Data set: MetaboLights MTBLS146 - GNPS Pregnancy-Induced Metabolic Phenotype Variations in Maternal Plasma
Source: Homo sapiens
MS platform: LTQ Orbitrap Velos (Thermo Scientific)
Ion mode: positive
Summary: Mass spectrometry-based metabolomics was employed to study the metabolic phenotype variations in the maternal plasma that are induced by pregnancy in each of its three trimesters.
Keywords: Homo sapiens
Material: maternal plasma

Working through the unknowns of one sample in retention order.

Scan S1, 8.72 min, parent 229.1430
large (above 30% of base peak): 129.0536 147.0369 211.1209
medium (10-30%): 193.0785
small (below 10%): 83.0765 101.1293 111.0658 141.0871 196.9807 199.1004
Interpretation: Ion formula probably C12H21O4+. This scan alone may not settle the call. Much of the strong signal is not assigned to this ion.

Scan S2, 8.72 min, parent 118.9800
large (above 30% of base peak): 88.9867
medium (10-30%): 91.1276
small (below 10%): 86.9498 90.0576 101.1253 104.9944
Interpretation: Reads as inorganic or metal-containing ion. This scan alone may not settle the call.

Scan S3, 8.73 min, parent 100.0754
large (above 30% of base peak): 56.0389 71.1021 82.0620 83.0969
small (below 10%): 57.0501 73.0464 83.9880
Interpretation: Ion formula probably C5H10NO+. This scan alone may not settle the call. Much of the strong signal is not assigned to this ion.

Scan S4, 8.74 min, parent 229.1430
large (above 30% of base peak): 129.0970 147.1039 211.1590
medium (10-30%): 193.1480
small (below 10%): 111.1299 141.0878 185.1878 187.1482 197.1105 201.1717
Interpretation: Ion formula probably C12H21O4+. This scan alone may not settle the call. Much of the strong signal is not assigned to this ion.

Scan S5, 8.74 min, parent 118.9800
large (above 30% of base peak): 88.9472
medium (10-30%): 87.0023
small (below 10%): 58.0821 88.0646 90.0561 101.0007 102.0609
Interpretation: Reads as inorganic or metal-containing ion. This scan alone may not settle the call.

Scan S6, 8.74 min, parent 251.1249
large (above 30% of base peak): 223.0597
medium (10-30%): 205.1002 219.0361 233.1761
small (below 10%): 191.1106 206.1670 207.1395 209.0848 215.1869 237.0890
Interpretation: Ion formula probably C12H20NaO4+. Another ion of the same compound would help confirm this. Much of the strong signal is not assigned to this ion.

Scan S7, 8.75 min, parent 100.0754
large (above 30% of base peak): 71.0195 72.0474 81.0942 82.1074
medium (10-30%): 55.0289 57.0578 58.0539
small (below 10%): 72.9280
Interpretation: Ion formula probably C5H10NO+. Much of the strong signal is not assigned to this ion.

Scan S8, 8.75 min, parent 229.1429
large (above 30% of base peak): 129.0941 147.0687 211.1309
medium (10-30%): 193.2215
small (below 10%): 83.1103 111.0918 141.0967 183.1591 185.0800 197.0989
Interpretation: Ion formula probably C12H21O4+. This scan alone may not settle the call. Much of the strong signal is not assigned to this ion.

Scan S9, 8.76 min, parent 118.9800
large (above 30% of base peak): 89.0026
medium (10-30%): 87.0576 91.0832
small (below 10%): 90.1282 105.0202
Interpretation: Reads as inorganic or metal-containing ion. This scan alone may not settle the call.

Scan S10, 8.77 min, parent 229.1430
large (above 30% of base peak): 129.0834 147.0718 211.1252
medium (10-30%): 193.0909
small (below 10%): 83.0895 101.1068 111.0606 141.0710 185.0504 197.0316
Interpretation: Ion formula probably C12H21O4+. This scan alone may not settle the call. Much of the strong signal is not assigned to this ion.

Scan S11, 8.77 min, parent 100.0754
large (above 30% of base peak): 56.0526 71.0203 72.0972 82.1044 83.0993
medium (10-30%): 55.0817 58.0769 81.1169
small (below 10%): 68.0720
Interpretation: Ion formula probably C5H10NO+. This scan alone may not settle the call. Much of the strong signal is not assigned to this ion.

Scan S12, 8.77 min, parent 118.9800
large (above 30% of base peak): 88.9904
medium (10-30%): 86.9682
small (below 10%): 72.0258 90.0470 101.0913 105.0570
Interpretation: Reads as inorganic or metal-containing ion. This scan alone may not settle the call.

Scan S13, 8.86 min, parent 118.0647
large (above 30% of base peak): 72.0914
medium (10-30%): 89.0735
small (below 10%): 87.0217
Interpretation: Ion formula probably C8H8N+. This scan alone may not settle the call. Much of the strong signal is not assigned to this ion.

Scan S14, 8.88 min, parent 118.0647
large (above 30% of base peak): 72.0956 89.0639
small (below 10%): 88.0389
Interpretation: Ion formula probably C8H8N+. This scan alone may not settle the call. Much of the strong signal is not assigned to this ion.

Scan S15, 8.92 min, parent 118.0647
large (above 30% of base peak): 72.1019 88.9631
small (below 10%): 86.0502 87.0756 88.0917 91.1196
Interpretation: Ion formula probably C8H8N+. This scan alone may not settle the call. Much of the strong signal is not assigned to this ion.
